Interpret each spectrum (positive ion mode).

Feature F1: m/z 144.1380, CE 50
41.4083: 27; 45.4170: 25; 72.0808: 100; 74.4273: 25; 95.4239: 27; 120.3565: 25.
Ion formula C8H18NO+; adduct and structure open. This scan alone may not settle the call. Much of the strong signal is not assigned to this ion. The spectrum may be mixed. It comes off at 7.6 min.

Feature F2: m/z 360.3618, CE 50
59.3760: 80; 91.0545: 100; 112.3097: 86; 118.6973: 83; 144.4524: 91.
Ion formula C25H46N+; adduct and structure open. This scan alone may not settle the call. Much of the strong signal is not assigned to this ion. It comes off at 7.6 min.

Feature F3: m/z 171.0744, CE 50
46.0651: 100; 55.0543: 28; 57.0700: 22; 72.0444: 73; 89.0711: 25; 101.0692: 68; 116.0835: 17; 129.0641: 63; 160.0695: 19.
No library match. No formula scored well. Precursor loses C2H2O to 129.0641. The spectrum may be mixed. It comes off at 7.6 min.

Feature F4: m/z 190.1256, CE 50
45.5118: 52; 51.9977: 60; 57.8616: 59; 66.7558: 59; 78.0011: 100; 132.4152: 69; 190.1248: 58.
Ion formula C9H20NOS+; adduct and structure open. This scan alone may not settle the call. Much of the strong signal is not assigned to this ion. It comes off at 7.6 min.

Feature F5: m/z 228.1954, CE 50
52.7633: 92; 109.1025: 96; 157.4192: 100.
Ion formula C13H26NO2+; adduct and structure open. This scan alone may not settle the call. Much of the strong signal is not assigned to this ion. The spectrum may be mixed. It comes off at 7.6 min.

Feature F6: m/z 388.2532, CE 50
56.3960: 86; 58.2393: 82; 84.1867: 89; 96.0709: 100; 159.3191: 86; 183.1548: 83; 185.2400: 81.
Tentative composition C16H38NO9+. This scan alone may not settle the call. Much of the strong signal is not assigned to this ion. The spectrum may be mixed. It comes off at 7.6 min.

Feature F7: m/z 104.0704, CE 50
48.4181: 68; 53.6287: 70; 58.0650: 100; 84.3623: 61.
Ion formula C4H10NO2+; adduct and structure open. This scan alone may not settle the call. It comes off at 7.6 min.

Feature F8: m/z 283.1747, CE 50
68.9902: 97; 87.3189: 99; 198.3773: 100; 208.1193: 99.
Tentative composition C12H27O7+. This scan alone may not settle the call. Much of the strong signal is not assigned to this ion. It comes off at 7.6 min.

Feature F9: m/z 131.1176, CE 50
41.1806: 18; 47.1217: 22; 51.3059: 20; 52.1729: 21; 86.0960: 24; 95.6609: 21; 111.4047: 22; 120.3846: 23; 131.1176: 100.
Ion formula C6H15N2O+; adduct and structure open. This scan alone may not settle the call. The spectrum may be mixed. It comes off at 7.6 min.

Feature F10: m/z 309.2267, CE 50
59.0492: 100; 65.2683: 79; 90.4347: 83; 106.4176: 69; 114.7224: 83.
Tentative composition C15H33O6+. This scan alone may not settle the call. Much of the strong signal is not assigned to this ion. It comes off at 7.6 min.

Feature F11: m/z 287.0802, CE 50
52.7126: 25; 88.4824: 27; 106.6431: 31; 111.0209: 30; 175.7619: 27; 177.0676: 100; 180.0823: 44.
Likely formula C9H20O6P2 ([M+H]+, ion C9H21O6P2+). It comes off at 7.6 min.
Candidates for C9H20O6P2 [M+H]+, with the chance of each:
35% CCC1(COP(C)(=O)OC)COP(C)(=O)OC1
65% none of these
Peak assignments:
177.0676 = C7H14O3P+ (loss of C2H7O3P)
111.0209 = C2H8O3P+ (loss of C7H13O3P)

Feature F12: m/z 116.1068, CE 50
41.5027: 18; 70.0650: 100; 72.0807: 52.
Ion formula C6H14NO+; adduct and structure open. The spectrum may be mixed. It comes off at 7.6 min.
Peak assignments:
72.0807 = C4H10N+ (loss of C2H4O)
70.0650 = C4H8N+ (loss of C2H6O)

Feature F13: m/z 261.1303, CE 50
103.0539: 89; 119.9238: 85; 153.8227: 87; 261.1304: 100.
Ion formula C10H22NaO6+; adduct and structure open. Another ion of the same compound would help confirm this. It comes off at 7.7 min.

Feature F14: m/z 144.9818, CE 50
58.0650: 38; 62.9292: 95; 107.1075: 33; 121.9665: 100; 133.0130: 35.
Likely inorganic or metal-containing ion. This scan alone may not settle the call. The spectrum may be mixed. It comes off at 7.7 min.

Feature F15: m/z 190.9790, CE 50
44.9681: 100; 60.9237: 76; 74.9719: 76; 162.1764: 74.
Likely inorganic or metal-containing ion. It comes off at 7.7 min.

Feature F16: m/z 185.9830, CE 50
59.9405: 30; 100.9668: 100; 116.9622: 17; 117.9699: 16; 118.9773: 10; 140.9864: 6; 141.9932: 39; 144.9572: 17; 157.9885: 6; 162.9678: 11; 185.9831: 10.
Likely inorganic or metal-containing ion. It comes off at 7.8 min.

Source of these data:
Instrument: Thermo Orbitrap Exploris 240
Sample: run type: blank
Dataset: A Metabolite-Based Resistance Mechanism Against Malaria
